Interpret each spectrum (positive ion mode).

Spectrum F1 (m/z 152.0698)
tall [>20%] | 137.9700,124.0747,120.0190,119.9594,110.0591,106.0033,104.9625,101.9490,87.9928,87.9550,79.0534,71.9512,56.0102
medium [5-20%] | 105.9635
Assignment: Losses from the precursor: CO to 124.0747, C2H2O to 110.0591. Low-mass fragments fit 124.0747 C7H10NO+, 110.0591 C6H8NO+, 79.0534 C6H7+. Observed at 10.3 min.

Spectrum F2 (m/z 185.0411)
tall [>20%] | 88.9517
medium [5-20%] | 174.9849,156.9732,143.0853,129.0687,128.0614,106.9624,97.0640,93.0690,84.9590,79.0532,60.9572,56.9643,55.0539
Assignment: Low-mass fragments fit 55.0539 C4H7+. Observed at 10.2 min.

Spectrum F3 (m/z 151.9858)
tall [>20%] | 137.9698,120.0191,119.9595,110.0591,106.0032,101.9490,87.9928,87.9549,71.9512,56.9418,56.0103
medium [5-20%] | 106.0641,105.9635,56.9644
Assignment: Losses from the precursor: CH4O to 119.9595. Observed at 10.2 min.

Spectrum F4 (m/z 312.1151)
tall [>20%] | 312.1149 [C17H18N3OS+ (precursor)],264.1482 [C17H18N3+ (OS lost)],221.1062 [C15H13N2+ (C2H5NOS lost)]
medium [5-20%] | 247.1218 [C17H15N2+ (H3NOS lost)],198.0363 [C12H8NS+],195.0908 [C13H11N2+],70.0648 [C4H8N+]
Assignment: Tentatively 6-piperazin-1-ylbenzo[b][1,4]benzothiazepine 11-oxide, O=S1c2ccccc2N=C(N2CCNCC2)c2ccccc21 (C17H17N3OS, [M+H]+). Class: Benzothiazepines. Confidence 0.59. Observed at 10.2 min.
Structure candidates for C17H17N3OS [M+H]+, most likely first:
  0.59 6-piperazin-1-ylbenzo[b][1,4]benzothiazepine 11-oxide, O=S1c2ccccc2N=C(N2CCNCC2)c2ccccc21
  0.41 other

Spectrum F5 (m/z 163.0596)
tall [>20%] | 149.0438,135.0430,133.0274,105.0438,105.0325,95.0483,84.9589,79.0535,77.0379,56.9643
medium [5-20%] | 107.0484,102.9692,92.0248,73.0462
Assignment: Tentative composition C6H11O5+. Observed at 10.2 min.

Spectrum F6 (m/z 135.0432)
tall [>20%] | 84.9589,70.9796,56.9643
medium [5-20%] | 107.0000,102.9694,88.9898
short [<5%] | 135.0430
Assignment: The ion is C8H7O2+. Possibly formed in the source. Some main peaks are unassigned, so the spectrum may be mixed. Observed at 10.2 min.

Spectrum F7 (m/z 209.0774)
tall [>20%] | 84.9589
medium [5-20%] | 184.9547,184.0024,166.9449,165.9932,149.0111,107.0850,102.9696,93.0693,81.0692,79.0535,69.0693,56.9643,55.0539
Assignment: Tentative composition C9H14NaO4+. This ion alone may not settle the call. Some main peaks are unassigned, so the spectrum may be mixed. Observed at 10.2 min.

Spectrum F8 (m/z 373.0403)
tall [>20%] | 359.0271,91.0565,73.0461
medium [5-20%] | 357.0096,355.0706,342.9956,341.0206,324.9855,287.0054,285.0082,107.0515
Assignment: Reads as siloxane background ion. Confidence 0.95. Observed at 10.2 min.

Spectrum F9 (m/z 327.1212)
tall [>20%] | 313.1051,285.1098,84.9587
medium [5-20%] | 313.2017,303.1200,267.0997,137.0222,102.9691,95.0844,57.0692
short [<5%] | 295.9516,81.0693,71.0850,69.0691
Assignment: Losses from the precursor: C2H2O to 285.1098. Low-mass fragments fit 95.0844 C7H11+, 57.0692 C4H9+. Observed at 10.2 min.

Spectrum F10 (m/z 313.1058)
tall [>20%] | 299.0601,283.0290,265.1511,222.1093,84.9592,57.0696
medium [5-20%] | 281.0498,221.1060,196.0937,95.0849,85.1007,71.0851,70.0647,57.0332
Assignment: Low-mass fragments fit 95.0849 C7H11+, 85.1007 C6H13+, 71.0851 C5H11+, 70.0647 C4H8N+, 57.0696 C4H9+, 57.0332 C3H5O+. Observed at 10.3 min.

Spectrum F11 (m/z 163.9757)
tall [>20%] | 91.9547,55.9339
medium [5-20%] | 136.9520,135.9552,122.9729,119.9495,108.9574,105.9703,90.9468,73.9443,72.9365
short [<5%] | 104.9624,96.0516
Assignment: Reads as inorganic or metal-containing ion. Confidence 0.80. Observed at 10.3 min.

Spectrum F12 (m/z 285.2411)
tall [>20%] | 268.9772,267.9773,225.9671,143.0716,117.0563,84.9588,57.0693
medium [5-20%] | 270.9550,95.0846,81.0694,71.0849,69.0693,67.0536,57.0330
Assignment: Tentative composition C17H33O3+. Some main peaks are unassigned, so the spectrum may be mixed. Observed at 10.2 min.

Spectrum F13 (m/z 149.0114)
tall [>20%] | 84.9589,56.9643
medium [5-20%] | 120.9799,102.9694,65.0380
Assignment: Probably not a sample metabolite as such: calcium adduct ion, CaC3H9O4+. Confidence 0.96. Observed at 10.3 min.

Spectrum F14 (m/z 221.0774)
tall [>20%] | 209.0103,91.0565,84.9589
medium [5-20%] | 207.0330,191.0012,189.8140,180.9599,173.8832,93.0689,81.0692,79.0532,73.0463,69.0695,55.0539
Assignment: Tentative composition C10H14NaO4+. This ion alone may not settle the call. Some main peaks are unassigned, so the spectrum may be mixed. Observed at 10.2 min.

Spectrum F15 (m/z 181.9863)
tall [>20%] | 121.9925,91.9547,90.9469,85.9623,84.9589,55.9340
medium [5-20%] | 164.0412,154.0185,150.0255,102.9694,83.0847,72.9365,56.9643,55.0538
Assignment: No confident match or formula. Observed at 10.2 min.

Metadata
Source: Homo sapiens
MS platform: Orbitrap Fusion Lumos
Material: plasma (NIST SRM 1950)
Method: C18 HSS T3, positive mode
Extract: cold ethanol protein precipitation
Study: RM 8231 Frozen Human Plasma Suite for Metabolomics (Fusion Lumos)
